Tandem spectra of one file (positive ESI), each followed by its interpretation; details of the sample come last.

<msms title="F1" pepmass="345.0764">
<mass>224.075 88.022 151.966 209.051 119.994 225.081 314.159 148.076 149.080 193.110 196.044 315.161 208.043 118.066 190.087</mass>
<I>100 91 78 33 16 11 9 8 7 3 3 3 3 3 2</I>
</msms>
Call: Main product ions: 224.075 C11H14NO2S+, 119.994 C3H6NS2+, 88.022 C3H6NS+. Tentative composition C14H21N2O2S3+. Estimated probability 0.53. Elutes at 1555 s.

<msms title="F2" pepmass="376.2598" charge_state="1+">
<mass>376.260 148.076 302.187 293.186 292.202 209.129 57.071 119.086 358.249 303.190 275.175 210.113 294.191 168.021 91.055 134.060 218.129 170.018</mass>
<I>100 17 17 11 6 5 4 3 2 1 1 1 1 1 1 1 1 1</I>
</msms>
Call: Peaks explained: 209.129 C11H17N2O2+, 148.076 C9H10NO+, 119.086 C9H11+, 57.071 C4H9+. [M+H]+ of C21H33N3O3, probably CC(C)(C)C(=O)Nc1cc(NC(=O)C(C)(C)C)cc(NC(=O)C(C)(C)C)c1. Elutes at 1443 s.

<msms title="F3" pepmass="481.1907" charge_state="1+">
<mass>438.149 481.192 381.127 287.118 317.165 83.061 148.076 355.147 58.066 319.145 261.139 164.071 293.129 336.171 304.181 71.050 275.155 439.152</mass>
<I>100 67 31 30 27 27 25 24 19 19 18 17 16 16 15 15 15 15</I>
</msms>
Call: Likely metal adduct ion. Estimated probability 0.59. Elutes at 1456 s.

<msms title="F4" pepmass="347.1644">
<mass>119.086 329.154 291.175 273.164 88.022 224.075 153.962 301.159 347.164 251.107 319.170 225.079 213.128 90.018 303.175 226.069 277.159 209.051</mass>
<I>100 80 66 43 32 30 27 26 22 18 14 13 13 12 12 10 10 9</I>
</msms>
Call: C23H23O3+; most likely C23H22O3 as [M+H]+. No structure assigned. Estimated probability 0.77. Elutes at 1562 s.

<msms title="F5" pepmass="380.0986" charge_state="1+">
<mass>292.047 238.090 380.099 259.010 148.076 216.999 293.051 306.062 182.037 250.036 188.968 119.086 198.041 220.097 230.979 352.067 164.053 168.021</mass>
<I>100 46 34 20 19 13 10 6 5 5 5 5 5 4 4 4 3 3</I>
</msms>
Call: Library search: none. No formula scored well. By mass alone: 148.076 C9H10NO+, 119.086 C9H11+. Elutes at 1438 s.

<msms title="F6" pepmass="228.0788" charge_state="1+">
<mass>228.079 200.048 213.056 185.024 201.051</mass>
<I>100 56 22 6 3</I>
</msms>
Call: C11H15ClNO2+; most likely C11H14ClNO2 as [M+H]+. No structure assigned. Estimated probability 0.73. Elutes at 1478 s.
Chance of each structure for C11H14ClNO2 [M+H]+: ethyl 3-chloro-4-(dimethylamino)benzoate, CCOC(=O)c1ccc(N(C)C)c(Cl)c1 (0.12); ethyl 3-chloro-5-(dimethylamino)benzoate, CCOC(=O)c1cc(Cl)cc(N(C)C)c1 (0.08); ethyl 2-chloro-4-(dimethylamino)benzoate, CCOC(=O)c1ccc(N(C)C)cc1Cl (0.03); none of these (0.77)

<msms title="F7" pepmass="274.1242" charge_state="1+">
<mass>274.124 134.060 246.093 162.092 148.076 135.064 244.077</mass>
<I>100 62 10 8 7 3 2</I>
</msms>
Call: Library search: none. Formula candidates: C16H17FNO2+, score 0.78. The first would be C16H16FNO2 as [M+H]+. Neutral losses: C2H4 to 246.093. Elutes at 1584 s.

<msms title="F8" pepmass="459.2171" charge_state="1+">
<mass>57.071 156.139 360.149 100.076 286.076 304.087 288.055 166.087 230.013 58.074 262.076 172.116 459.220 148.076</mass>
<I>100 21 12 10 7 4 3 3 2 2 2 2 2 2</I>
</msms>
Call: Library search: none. No formula scored well. By mass alone: 156.139 C9H18NO+, 100.076 C5H10NO+. Elutes at 1595 s.

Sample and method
Source given for the study: environmental samples
Study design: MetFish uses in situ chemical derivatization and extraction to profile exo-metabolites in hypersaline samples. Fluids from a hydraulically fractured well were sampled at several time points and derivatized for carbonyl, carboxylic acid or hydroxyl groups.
Method: hydroxyl derivatization
Data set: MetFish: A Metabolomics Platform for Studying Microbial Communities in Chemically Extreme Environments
